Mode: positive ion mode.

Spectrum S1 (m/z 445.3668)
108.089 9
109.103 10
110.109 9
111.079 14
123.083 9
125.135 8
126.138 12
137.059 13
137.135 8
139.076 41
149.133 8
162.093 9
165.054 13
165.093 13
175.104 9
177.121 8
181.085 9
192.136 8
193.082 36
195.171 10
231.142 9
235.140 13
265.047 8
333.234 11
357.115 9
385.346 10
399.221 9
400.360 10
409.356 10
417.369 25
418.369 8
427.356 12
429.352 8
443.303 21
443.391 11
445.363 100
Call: Ion formula probably C29H49O3+. tR 757 s.

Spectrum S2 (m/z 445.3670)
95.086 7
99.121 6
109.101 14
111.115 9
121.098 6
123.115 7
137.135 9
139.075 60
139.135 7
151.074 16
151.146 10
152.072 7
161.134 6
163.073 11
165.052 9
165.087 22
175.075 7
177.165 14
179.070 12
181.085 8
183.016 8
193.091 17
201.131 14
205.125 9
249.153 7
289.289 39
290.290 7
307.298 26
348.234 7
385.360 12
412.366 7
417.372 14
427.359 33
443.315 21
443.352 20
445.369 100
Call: Losses from the precursor: CO to 417.372. Small ions: 109.101 C8H13+. tR 758 s.

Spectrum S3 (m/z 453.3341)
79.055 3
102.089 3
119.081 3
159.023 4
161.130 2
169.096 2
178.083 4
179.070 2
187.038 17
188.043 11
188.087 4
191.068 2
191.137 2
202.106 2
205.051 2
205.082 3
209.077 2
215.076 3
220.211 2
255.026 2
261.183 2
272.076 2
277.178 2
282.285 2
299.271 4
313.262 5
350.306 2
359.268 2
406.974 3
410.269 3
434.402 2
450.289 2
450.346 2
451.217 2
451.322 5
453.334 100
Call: Small ions: 169.096 C8H13N2O2+, 119.081 C4H11N2O2+. tR 758 s.

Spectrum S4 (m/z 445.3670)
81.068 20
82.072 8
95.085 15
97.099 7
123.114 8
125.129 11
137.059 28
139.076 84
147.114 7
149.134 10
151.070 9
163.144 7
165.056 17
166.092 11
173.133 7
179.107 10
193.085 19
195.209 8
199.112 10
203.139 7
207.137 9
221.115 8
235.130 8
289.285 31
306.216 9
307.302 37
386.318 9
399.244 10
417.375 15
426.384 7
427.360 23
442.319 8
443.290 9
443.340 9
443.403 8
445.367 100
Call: Ion formula probably C29H49O3+. tR 759 s.

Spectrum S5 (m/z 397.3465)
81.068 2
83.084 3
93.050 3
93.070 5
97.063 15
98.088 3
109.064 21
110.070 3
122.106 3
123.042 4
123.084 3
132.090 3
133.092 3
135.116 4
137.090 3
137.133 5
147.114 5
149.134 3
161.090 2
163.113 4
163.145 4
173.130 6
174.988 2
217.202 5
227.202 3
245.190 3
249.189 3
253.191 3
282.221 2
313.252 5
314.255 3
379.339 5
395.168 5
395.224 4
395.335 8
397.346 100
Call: Ion formula probably C28H45O+. A better scan would help confirm this. tR 759 s.

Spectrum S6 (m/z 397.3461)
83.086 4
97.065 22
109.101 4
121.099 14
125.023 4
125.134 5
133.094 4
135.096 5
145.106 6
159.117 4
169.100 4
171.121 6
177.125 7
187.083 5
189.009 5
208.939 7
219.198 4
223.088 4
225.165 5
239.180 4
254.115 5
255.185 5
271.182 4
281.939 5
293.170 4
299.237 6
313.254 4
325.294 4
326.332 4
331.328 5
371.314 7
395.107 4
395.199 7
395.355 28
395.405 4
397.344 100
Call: Ion formula probably C28H45O+. A better scan would help confirm this. tR 761 s.

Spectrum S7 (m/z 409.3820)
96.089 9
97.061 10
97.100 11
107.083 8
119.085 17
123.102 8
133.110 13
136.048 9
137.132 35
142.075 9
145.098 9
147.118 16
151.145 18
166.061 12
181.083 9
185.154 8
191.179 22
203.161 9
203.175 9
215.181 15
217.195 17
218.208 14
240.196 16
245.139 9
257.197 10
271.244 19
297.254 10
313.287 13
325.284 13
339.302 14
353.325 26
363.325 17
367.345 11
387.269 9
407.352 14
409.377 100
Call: Small ions: 137.132 C10H17+, 119.085 C9H11+. tR 762 s.

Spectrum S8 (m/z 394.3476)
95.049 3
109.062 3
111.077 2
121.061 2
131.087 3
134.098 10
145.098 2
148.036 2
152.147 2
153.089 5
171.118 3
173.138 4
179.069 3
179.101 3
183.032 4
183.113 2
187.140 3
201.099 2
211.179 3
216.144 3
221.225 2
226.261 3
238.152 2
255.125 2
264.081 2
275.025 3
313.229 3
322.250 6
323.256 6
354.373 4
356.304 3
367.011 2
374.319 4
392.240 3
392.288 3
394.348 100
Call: Small ions: 95.049 C6H7O+. tR 763 s.

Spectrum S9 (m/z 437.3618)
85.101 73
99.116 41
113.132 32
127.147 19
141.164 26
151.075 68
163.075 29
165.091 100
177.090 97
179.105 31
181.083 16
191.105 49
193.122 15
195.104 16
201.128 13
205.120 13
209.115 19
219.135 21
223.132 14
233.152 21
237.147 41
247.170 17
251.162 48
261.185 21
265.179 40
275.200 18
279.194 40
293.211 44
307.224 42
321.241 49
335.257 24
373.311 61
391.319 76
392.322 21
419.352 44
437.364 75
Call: Losses from the precursor: C2H6O to 391.319. Small ions: 151.075 C9H11O2+, 141.164 C10H21+, 127.147 C9H19+, 113.132 C8H17+, 99.116 C7H15+, 85.101 C6H13+. tR 764 s.

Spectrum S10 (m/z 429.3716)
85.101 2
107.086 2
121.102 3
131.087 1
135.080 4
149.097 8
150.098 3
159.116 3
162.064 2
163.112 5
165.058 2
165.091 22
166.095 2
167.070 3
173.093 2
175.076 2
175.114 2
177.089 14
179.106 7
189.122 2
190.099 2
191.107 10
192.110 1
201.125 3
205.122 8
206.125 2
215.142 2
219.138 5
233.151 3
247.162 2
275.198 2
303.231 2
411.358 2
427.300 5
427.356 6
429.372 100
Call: Ion formula C29H49O2+; adduct and structure open. A better scan would help confirm this. tR 764 s.

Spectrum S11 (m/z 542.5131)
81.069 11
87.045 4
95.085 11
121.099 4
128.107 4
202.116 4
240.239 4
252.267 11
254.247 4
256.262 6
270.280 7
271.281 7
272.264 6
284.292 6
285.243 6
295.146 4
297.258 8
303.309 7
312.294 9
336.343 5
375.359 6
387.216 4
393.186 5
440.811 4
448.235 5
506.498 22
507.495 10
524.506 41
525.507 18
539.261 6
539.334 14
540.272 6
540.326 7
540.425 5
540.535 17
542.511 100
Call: Likely formula C33H67NO4 ([M+H]+, ion C33H68NO4+). tR 765 s.

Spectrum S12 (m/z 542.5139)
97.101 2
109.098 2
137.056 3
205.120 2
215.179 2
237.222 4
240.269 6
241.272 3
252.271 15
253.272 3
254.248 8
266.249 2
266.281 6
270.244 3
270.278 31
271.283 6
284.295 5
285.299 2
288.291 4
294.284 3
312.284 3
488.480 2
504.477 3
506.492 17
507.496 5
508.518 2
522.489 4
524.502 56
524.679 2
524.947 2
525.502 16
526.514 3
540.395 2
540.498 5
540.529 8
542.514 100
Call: Likely formula C33H67NO4 ([M+H]+, ion C33H68NO4+). A better scan would help confirm this. tR 768 s.
Peaks:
97.101 C7H13+
270.278 C17H36NO+
488.480 C33H62NO+ loss of 3 H2O
506.492 C33H64NO2+ loss of 2 H2O
524.502 C33H66NO3+ loss of H2O
542.514 precursor

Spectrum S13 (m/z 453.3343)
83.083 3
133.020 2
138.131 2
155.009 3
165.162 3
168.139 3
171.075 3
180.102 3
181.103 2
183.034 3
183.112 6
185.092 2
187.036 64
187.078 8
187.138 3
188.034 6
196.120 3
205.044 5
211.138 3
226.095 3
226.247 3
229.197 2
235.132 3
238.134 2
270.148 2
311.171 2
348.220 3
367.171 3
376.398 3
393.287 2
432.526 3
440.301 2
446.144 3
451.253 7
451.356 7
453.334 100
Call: Ion formula probably C28H46NaO3+. Another ion of the same compound would help confirm this. tR 769 s.
Peaks:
165.162 C12H21+
187.036 C9H8NaO3+
235.132 C14H19O3+
453.334 precursor

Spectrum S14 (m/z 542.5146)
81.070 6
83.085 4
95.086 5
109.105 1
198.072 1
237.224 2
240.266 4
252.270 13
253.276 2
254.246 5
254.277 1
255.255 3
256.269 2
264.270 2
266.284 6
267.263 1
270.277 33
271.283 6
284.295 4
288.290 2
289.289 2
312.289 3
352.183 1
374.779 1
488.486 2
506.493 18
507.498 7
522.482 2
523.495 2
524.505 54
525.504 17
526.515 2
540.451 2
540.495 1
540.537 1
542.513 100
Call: Ion formula C33H68NO4+; adduct and structure open. tR 769 s.

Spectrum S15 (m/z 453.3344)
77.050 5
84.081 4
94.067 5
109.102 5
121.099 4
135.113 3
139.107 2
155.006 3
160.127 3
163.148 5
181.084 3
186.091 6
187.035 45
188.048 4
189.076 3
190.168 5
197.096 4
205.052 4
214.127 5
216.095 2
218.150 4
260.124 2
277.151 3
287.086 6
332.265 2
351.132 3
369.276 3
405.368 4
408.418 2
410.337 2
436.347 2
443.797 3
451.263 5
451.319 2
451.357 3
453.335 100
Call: Small ions: 163.148 C12H19+, 84.081 C5H10N+. tR 770 s.

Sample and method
Sample origin: Mus musculus
Acquired on: maXis
Health: autism spectrum disorder model
Dataset: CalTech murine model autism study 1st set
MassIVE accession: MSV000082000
